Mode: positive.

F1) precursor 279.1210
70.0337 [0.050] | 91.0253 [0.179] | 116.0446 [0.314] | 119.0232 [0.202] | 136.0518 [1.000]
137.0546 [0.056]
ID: No confident formula. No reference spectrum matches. Observed at 0.8 min.

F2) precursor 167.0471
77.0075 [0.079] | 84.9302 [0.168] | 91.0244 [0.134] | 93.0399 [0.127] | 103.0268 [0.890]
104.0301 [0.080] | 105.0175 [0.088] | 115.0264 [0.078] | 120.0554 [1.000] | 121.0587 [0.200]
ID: No confident formula. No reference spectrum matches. Observed at 0.9 min.

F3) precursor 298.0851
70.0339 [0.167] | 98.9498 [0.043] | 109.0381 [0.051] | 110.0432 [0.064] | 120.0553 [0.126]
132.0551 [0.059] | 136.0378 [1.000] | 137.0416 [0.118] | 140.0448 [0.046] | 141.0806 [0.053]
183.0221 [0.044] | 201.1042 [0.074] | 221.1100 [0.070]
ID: By mass alone: 132.0551 C7H6N3+, 120.0553 C6H6N3+. No confident formula. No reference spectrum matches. Observed at 1.1 min.

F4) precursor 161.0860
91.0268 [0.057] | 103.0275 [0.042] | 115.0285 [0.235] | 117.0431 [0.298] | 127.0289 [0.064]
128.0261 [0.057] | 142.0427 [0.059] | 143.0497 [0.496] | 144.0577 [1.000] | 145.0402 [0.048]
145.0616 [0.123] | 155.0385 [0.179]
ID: Probably not a sample metabolite as such: calcium adduct ion, CaC6H17O2+. Observed at 1.2 min.

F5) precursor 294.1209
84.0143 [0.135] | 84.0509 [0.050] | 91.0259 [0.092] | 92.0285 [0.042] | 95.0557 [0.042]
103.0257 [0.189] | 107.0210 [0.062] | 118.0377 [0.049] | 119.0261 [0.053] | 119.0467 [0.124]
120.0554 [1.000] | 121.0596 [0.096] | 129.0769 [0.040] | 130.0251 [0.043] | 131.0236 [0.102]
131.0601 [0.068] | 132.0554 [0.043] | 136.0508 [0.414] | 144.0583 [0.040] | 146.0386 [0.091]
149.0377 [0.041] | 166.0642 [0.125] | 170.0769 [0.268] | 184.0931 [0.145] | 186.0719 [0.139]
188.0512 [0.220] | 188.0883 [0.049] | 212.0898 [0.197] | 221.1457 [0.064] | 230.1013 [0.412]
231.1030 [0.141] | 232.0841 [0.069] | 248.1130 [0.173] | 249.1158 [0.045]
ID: By mass alone: 131.0601 C8H7N2+, 120.0554 C6H6N3+. Tentative formulas, best first: C12H16N5O4+ (score 0.27, explains 59%). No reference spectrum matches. Observed at 1.4 min.

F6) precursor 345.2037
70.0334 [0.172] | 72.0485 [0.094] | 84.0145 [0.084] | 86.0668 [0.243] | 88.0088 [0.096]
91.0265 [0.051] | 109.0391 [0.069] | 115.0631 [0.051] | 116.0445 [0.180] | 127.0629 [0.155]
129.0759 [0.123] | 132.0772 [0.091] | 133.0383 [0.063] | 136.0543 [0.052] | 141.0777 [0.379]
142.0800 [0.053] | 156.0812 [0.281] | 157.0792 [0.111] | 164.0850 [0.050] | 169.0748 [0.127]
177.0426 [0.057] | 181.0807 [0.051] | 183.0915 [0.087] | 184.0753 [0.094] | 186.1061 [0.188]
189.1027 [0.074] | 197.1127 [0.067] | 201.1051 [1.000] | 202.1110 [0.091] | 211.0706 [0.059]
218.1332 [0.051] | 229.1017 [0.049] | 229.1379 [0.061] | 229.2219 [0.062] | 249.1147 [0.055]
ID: By mass alone: 156.0812 C11H10N+, 109.0391 C5H5N2O+. No confident formula. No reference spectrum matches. Observed at 2.3 min.

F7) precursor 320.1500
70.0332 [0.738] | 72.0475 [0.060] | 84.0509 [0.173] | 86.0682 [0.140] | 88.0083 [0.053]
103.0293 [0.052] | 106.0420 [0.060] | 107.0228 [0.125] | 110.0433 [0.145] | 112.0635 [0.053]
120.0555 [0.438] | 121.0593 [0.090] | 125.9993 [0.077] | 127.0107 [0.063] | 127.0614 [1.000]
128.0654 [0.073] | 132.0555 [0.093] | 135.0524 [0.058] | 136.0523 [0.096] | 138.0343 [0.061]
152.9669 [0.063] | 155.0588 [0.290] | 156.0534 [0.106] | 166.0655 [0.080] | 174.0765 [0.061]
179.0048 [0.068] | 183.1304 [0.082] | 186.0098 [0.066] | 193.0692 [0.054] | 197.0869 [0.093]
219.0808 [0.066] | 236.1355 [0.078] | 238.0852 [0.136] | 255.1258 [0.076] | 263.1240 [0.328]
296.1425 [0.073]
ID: By mass alone: 132.0555 C7H6N3+, 120.0555 C6H6N3+. No confident formula. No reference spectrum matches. Observed at 2.4 min.

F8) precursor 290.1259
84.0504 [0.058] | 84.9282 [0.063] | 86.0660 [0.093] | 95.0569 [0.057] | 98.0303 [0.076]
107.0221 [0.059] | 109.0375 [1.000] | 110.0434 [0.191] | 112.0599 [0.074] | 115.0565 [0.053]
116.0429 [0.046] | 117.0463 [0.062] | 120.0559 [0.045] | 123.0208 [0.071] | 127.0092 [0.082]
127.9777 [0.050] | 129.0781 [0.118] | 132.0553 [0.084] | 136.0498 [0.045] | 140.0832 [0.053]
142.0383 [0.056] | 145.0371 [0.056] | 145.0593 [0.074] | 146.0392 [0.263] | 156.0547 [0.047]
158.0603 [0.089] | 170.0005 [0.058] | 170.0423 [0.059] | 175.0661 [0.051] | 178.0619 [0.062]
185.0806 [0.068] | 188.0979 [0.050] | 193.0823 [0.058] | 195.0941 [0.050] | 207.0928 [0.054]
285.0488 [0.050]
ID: Best ion formula, uncertain: C13H16N5O3+. Observed at 2.5 min.
Assigned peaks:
m/z 178.0619 C8H8N3O2+ (C5H8N2O lost)
m/z 158.0603 C10H8NO+ (C3H8N4O2 lost)
m/z 156.0547 C9H6N3+ (C4H10N2O3 lost)
m/z 136.0498 C6H6N3O+ (C7H10N2O2 lost)
m/z 132.0553 C7H6N3+ (C6H10N2O3 lost)
m/z 120.0559 C6H6N3+ (C7H10N2O3 lost)
Chance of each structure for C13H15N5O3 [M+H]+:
tazanolast, CCCCOC(=O)C(=O)Nc1cccc(-c2nn[nH]n2)c1: 0.10
other: 0.90

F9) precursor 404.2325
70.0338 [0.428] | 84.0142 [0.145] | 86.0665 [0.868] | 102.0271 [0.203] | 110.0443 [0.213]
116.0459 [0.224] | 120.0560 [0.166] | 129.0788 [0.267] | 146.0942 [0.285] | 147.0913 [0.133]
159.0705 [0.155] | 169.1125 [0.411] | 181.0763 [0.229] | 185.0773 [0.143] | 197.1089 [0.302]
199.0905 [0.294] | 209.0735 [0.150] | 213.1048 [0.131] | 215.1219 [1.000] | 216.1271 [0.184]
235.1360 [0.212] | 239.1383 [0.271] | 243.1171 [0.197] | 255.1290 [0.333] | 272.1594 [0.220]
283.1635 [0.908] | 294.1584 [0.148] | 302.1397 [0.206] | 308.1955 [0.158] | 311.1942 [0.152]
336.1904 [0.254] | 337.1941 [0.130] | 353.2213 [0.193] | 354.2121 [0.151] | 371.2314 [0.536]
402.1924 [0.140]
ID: By mass alone: 147.0913 C9H11N2+. No confident formula. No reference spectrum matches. Observed at 2.7 min.

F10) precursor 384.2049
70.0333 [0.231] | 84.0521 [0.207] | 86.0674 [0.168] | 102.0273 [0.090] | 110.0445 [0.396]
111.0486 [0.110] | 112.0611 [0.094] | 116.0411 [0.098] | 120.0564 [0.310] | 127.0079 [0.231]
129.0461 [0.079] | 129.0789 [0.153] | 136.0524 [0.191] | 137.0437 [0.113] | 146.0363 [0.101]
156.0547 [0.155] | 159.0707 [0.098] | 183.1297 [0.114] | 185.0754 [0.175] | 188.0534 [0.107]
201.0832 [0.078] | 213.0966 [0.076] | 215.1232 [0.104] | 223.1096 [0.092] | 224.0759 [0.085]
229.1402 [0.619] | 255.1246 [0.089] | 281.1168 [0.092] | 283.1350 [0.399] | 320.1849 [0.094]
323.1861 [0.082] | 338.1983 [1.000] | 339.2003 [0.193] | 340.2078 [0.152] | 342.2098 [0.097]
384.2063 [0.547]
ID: Precursor loses CH2O2 to 338.1983. By mass alone: 156.0547 C9H6N3+. No confident formula. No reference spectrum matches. Observed at 2.7 min.

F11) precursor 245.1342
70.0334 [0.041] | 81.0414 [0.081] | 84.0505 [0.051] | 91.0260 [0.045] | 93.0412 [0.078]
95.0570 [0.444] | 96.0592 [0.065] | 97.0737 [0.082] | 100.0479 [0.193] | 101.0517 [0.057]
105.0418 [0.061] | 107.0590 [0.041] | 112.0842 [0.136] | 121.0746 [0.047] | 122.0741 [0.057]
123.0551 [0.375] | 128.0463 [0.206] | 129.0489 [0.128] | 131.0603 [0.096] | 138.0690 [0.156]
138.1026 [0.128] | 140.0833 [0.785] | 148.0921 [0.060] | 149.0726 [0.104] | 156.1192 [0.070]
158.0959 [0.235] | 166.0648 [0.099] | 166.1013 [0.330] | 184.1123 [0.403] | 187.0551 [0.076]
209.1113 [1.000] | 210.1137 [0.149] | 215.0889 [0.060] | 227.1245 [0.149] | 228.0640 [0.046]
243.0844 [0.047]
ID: No confident formula. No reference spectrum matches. Observed at 2.7 min.

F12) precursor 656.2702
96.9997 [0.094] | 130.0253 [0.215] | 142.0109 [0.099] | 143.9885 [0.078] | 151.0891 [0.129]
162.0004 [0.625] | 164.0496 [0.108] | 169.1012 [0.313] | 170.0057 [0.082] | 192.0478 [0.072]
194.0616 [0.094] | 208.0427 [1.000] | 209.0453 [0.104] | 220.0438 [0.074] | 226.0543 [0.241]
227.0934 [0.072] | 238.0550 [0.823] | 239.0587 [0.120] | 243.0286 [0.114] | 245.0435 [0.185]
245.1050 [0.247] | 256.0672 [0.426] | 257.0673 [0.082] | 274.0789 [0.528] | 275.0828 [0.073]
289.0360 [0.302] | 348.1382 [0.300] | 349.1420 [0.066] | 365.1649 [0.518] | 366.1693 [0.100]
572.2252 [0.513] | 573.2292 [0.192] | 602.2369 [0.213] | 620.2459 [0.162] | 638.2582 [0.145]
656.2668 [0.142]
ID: Precursor loses H2O to 638.2582, 2 H2O to 620.2459, 3 H2O to 602.2369. By mass alone: 169.1012 C13H13+. No confident formula. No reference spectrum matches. Observed at 2.7 min.

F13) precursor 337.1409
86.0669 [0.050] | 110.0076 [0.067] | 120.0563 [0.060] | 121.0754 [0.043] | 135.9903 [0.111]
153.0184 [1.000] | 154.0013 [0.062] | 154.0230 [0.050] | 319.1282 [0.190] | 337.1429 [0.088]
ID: Tentative formulas, best first: C16H21N2O6+ (score 0.54, explains 65%). The first would be C16H20N2O6 as [M+H]+. Assuming C16H21N2O6+: fragments: 319.1282 C16H19N2O5+, 153.0184 C7H5O4+, 121.0754 C7H9N2+, 110.0076 CH4NO5+. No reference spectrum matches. Observed at 2.8 min.

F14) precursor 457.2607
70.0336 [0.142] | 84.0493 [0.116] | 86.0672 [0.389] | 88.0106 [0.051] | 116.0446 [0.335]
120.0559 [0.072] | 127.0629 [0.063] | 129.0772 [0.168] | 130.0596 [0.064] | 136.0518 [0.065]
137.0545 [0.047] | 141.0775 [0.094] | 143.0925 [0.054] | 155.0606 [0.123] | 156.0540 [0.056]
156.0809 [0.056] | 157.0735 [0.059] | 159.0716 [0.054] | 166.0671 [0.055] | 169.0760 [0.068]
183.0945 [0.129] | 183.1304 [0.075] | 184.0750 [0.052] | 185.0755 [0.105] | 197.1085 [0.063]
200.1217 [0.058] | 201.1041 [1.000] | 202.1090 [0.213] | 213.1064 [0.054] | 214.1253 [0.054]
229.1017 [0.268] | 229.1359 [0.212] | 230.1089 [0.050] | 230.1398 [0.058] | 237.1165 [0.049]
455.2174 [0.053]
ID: By mass alone: 156.0809 C11H10N+, 143.0925 C5H11N4O+. No confident formula. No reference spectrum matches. Observed at 2.9 min.

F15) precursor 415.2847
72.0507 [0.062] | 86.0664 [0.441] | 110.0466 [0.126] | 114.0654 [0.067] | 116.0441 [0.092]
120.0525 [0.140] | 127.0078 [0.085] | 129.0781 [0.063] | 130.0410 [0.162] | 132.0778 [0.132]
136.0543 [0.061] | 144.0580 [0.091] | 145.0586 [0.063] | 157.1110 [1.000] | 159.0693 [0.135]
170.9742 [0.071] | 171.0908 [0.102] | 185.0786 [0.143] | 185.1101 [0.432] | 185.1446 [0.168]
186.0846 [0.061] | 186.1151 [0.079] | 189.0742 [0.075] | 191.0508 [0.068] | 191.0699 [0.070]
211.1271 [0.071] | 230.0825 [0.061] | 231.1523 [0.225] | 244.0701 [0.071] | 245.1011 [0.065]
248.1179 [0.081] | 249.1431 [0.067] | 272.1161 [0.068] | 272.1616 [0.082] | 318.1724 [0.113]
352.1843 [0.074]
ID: By mass alone: 171.0908 C11H11N2+, 114.0654 C4H8N3O+. No confident formula. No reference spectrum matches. Observed at 3.0 min.

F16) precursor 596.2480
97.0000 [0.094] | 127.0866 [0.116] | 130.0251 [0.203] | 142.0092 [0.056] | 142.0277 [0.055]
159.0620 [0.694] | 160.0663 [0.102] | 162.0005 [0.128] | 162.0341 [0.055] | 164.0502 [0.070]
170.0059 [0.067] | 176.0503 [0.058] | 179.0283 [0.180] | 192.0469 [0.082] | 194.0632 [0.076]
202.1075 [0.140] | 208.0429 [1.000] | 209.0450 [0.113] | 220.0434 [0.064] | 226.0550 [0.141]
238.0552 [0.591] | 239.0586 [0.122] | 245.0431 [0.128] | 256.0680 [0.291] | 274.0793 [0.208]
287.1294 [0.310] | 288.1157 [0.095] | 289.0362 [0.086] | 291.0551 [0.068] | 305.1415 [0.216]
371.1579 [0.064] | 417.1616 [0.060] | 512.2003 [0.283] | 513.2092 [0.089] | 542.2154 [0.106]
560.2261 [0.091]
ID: Precursor loses 3 H2O to 542.2154. By mass alone: 127.0866 C6H11N2O+. Tentative formulas, best first: C28H34N7O8+ (score 0.10, explains 93%). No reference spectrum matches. Observed at 3.1 min.

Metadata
Species named by the depositors: Several mushrooms species
Instrument: impact HD
Study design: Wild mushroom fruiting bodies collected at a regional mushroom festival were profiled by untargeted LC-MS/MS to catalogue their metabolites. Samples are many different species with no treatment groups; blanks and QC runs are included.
Material: mushroom fruiting body tissue
Setting: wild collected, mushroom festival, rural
Extract: methanol
Study: Mount Pisgah Mushrooms 2019 Samples
